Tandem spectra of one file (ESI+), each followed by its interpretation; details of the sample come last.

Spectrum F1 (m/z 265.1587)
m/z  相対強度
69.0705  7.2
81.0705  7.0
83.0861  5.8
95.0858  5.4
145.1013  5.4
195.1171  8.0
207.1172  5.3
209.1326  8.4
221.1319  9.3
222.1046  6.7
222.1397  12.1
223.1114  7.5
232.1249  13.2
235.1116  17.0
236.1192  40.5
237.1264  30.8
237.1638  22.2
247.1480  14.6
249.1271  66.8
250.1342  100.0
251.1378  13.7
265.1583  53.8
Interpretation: Fragments with one fitting formula: 145.1013 C11H13+, 95.0858 C7H11+, 83.0861 C6H11+, 81.0705 C6H9+. No confident formula. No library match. Retention time: 6.2 min.

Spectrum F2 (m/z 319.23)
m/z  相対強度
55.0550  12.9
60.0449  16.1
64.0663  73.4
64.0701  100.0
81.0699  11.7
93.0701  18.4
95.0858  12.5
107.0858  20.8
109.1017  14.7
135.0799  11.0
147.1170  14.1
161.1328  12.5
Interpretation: Fragments with one fitting formula: 109.1017 C8H13+, 107.0858 C8H11+, 95.0858 C7H11+, 93.0701 C7H9+, 81.0699 C6H9+, 60.0449 C2H6NO+. No confident formula. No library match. Retention time: 6.2 min.

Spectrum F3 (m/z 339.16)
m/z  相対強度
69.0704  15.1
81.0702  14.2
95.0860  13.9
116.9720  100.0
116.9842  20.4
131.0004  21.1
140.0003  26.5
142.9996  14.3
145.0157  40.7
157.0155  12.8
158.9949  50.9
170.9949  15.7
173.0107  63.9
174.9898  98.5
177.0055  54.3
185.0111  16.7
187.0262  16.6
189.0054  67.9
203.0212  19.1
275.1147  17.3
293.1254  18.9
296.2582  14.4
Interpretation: Fragments with one fitting formula: 95.0860 C7H11+, 81.0702 C6H9+, 69.0704 C5H9+. No confident formula. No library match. Retention time: 6.2 min.

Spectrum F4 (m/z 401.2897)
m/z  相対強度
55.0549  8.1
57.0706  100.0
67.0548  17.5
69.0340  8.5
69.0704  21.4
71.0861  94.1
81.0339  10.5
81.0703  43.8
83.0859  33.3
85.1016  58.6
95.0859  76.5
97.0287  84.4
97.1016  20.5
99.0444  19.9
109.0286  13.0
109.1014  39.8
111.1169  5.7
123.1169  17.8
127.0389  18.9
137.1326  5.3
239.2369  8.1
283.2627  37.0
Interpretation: Fragments with one fitting formula: 137.1326 C10H17+, 127.0389 C6H7O3+, 123.1169 C9H15+, 111.1169 C8H15+, 109.1014 C8H13+, 109.0286 C6H5O2+, 99.0444 C5H7O2+, 97.1016 C7H13+, 97.0287 C5H5O2+, 95.0859 C7H11+, 85.1016 C6H13+, 83.0859 C6H11+, 81.0703 C6H9+, 81.0339 C5H5O+, 71.0861 C5H11+, 69.0704 C5H9+, 69.0340 C4H5O+, 67.0548 C5H7+. No confident formula. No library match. Retention time: 6.3 min.

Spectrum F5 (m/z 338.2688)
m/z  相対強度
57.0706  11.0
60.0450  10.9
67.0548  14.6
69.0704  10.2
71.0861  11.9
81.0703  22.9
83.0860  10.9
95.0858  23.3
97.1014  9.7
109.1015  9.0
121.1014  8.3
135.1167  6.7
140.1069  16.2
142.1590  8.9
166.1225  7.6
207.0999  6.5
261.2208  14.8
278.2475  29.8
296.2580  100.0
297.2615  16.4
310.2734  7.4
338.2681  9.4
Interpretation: Fragments with one fitting formula: 166.1225 C10H16NO+, 142.1590 C9H20N+, 140.1069 C8H14NO+, 135.1167 C10H15+, 121.1014 C9H13+, 109.1015 C8H13+, 97.1014 C7H13+, 95.0858 C7H11+, 83.0860 C6H11+, 81.0703 C6H9+, 71.0861 C5H11+, 69.0704 C5H9+, 67.0548 C5H7+. No confident formula. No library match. Retention time: 6.3 min.

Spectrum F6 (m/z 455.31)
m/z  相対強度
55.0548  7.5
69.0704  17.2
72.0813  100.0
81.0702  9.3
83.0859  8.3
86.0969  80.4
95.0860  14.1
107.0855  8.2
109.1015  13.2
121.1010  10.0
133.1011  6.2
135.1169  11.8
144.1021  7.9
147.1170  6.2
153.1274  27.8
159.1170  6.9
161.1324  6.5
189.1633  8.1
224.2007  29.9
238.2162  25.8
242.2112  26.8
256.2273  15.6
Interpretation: Fragments with one fitting formula: 161.1324 C12H17+, 159.1170 C12H15+, 153.1274 C10H17O+, 147.1170 C11H15+, 144.1021 C7H14NO2+, 135.1169 C10H15+, 133.1011 C10H13+, 121.1010 C9H13+, 109.1015 C8H13+, 107.0855 C8H11+, 95.0860 C7H11+, 86.0969 C5H12N+, 83.0859 C6H11+, 81.0702 C6H9+, 72.0813 C4H10N+, 69.0704 C5H9+. No confident formula. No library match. Retention time: 6.3 min.

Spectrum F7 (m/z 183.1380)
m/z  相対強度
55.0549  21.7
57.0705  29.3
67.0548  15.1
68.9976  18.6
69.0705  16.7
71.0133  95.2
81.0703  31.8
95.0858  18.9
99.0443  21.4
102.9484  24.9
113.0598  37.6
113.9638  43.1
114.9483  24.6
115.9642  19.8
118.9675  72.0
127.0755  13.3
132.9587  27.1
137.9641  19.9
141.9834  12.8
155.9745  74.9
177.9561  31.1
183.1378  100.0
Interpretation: Fragments with one fitting formula: 127.0755 C7H11O2+, 113.0598 C6H9O2+, 99.0443 C5H7O2+, 95.0858 C7H11+, 81.0703 C6H9+, 71.0133 C3H3O2+, 69.0705 C5H9+, 67.0548 C5H7+. No confident formula. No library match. Retention time: 6.3 min.

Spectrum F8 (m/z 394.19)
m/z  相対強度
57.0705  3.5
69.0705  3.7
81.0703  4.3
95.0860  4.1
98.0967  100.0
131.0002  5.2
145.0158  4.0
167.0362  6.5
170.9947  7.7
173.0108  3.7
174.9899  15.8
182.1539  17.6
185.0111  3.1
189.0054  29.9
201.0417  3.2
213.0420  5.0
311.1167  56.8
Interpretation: Reads as metal adduct ion. Retention time: 6.3 min.

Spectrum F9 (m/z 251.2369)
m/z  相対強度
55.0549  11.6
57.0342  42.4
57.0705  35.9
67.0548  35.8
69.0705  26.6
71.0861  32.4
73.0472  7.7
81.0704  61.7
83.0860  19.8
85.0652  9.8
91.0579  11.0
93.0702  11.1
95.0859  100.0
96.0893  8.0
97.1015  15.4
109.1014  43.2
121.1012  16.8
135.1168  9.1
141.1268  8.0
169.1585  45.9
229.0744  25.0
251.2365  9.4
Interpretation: Fragments with one fitting formula: 169.1585 C11H21O+, 135.1168 C10H15+, 121.1012 C9H13+, 109.1014 C8H13+, 97.1015 C7H13+, 95.0859 C7H11+, 93.0702 C7H9+, 85.0652 C5H9O+, 83.0860 C6H11+, 81.0704 C6H9+, 71.0861 C5H11+, 69.0705 C5H9+. No confident formula. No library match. Retention time: 6.3 min.

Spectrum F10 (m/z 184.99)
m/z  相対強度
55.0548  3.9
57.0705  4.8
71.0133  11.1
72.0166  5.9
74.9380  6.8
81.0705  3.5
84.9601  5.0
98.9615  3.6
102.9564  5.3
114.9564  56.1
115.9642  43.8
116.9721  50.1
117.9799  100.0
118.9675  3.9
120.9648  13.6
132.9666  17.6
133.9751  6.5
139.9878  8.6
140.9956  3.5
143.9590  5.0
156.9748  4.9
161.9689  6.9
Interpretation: Reads as inorganic or metal-containing ion. Retention time: 6.3 min.

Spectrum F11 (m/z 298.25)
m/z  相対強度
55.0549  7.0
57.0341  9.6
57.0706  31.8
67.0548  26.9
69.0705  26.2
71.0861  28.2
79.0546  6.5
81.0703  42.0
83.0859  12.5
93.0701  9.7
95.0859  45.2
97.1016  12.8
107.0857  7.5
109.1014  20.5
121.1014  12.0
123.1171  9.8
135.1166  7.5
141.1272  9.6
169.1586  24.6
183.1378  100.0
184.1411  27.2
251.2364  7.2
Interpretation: Fragments with one fitting formula: 169.1586 C11H21O+, 141.1272 C9H17O+, 123.1171 C9H15+, 121.1014 C9H13+, 109.1014 C8H13+, 107.0857 C8H11+, 97.1016 C7H13+, 95.0859 C7H11+, 93.0701 C7H9+, 83.0859 C6H11+, 81.0703 C6H9+, 79.0546 C6H7+, 71.0861 C5H11+, 67.0548 C5H7+. No confident formula. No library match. Retention time: 6.3 min.

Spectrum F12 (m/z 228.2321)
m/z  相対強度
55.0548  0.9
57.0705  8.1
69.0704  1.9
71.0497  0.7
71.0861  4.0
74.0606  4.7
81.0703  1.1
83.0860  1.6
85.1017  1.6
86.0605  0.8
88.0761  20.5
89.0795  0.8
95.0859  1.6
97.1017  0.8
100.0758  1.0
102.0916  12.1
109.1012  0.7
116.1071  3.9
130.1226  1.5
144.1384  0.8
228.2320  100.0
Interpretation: Fragments with one fitting formula: 130.1226 C7H16NO+, 116.1071 C6H14NO+, 102.0916 C5H12NO+, 88.0761 C4H10NO+, 85.1017 C6H13+, 83.0860 C6H11+, 74.0606 C3H8NO+, 71.0861 C5H11+, 69.0704 C5H9+. No confident formula. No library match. Retention time: 6.3 min.

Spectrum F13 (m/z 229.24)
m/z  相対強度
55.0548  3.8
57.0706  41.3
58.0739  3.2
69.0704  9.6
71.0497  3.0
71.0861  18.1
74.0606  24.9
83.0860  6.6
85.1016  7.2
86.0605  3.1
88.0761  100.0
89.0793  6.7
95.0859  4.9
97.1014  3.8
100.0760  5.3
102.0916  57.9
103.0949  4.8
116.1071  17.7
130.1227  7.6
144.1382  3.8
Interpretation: No confident formula. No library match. Retention time: 6.3 min.

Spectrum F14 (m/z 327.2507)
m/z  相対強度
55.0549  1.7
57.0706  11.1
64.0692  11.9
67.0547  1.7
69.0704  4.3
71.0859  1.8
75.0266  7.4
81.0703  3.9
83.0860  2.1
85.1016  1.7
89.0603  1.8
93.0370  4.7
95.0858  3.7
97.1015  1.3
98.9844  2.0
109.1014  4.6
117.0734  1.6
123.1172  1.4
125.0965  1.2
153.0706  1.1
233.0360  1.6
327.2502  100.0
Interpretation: Fragments with one fitting formula: 125.0965 C8H13O+, 123.1172 C9H15+, 109.1014 C8H13+, 97.1015 C7H13+, 95.0858 C7H11+, 89.0603 C4H9O2+, 85.1016 C6H13+, 83.0860 C6H11+, 81.0703 C6H9+, 71.0859 C5H11+, 69.0704 C5H9+, 67.0547 C5H7+. No confident formula. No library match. Retention time: 6.3 min.

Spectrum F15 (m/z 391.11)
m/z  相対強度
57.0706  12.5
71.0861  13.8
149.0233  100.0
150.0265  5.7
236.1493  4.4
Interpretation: Fragments with one fitting formula: 149.0233 C8H5O3+, 71.0861 C5H11+. No confident formula. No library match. Retention time: 6.4 min.

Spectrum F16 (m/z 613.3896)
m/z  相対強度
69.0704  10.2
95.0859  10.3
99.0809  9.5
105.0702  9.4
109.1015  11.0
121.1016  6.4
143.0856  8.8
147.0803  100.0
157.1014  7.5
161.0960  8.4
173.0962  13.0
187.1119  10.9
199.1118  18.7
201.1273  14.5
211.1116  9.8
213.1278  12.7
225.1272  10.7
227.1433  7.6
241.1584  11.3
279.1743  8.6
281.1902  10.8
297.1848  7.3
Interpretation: Fragments with one fitting formula: 161.0960 C11H13O+, 157.1014 C12H13+, 147.0803 C10H11O+, 143.0856 C11H11+, 121.1016 C9H13+, 109.1015 C8H13+, 105.0702 C8H9+, 99.0809 C6H11O+, 95.0859 C7H11+, 69.0704 C5H9+. No confident formula. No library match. Retention time: 6.4 min.

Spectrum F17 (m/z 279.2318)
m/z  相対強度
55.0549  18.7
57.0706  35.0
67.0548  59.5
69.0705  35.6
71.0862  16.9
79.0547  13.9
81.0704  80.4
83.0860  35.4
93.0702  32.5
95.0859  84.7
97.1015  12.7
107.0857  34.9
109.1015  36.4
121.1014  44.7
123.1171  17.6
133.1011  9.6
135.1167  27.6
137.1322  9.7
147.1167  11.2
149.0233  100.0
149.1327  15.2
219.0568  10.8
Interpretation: Fragments with one fitting formula: 149.1327 C11H17+, 147.1167 C11H15+, 135.1167 C10H15+, 133.1011 C10H13+, 123.1171 C9H15+, 121.1014 C9H13+, 109.1015 C8H13+, 107.0857 C8H11+, 97.1015 C7H13+, 95.0859 C7H11+, 93.0702 C7H9+, 83.0860 C6H11+, 81.0704 C6H9+, 79.0547 C6H7+, 69.0705 C5H9+. No confident formula. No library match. Retention time: 6.4 min.

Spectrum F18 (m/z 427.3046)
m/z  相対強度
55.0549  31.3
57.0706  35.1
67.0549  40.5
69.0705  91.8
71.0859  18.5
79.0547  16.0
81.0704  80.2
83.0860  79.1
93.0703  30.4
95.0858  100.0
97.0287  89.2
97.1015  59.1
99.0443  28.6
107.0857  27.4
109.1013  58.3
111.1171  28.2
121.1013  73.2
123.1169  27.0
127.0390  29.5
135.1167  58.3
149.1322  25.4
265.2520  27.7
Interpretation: Fragments with one fitting formula: 135.1167 C10H15+, 127.0390 C6H7O3+, 123.1169 C9H15+, 121.1013 C9H13+, 111.1171 C8H15+, 109.1013 C8H13+, 107.0857 C8H11+, 99.0443 C5H7O2+, 97.1015 C7H13+, 97.0287 C5H5O2+, 95.0858 C7H11+, 93.0703 C7H9+, 83.0860 C6H11+, 81.0704 C6H9+, 79.0547 C6H7+, 71.0859 C5H11+, 69.0705 C5H9+. No confident formula. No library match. Retention time: 6.4 min.

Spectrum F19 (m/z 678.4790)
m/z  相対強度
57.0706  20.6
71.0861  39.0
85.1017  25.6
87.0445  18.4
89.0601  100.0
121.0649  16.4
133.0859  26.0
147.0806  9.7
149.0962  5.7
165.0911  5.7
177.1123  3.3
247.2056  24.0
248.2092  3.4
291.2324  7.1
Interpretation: Fragments with one fitting formula: 149.0962 C10H13O+, 133.0859 C6H13O3+, 121.0649 C8H9O+, 89.0601 C4H9O2+, 87.0445 C4H7O2+, 85.1017 C6H13+, 71.0861 C5H11+. No confident formula. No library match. Retention time: 6.4 min.

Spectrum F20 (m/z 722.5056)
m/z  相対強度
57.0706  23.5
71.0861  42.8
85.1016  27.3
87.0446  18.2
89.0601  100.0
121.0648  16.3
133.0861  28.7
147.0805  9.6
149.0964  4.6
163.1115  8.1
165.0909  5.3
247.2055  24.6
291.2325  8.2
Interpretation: Fragments with one fitting formula: 147.0805 C10H11O+, 133.0861 C6H13O3+, 121.0648 C8H9O+, 89.0601 C4H9O2+, 87.0446 C4H7O2+, 85.1016 C6H13+. No confident formula. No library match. Retention time: 6.4 min.

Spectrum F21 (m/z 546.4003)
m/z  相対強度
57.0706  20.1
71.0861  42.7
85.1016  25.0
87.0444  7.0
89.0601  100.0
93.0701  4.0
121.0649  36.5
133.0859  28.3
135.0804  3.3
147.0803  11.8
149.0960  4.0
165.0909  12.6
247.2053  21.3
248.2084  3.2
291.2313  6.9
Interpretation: Fragments with one fitting formula: 147.0803 C10H11O+, 133.0859 C6H13O3+, 121.0649 C8H9O+, 89.0601 C4H9O2+, 87.0444 C4H7O2+, 85.1016 C6H13+, 71.0861 C5H11+. No confident formula. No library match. Retention time: 6.5 min.

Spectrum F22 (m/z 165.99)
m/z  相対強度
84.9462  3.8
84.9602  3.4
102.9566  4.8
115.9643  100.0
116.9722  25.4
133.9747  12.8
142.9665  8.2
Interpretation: Reads as inorganic or metal-containing ion. Retention time: 6.5 min.

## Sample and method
Organism or sample type: Euphorbiaceae
Instrument: Q-Exactive Plus
Preparation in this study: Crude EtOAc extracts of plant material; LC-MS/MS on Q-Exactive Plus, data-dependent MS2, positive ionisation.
Method: Q-Exactive Plus, ddMS2, positive mode
Material: plant crude extract
Setting: New Caledonia
Extract: ethyl acetate
Project: New Caledonian Euphorbiaceae part2
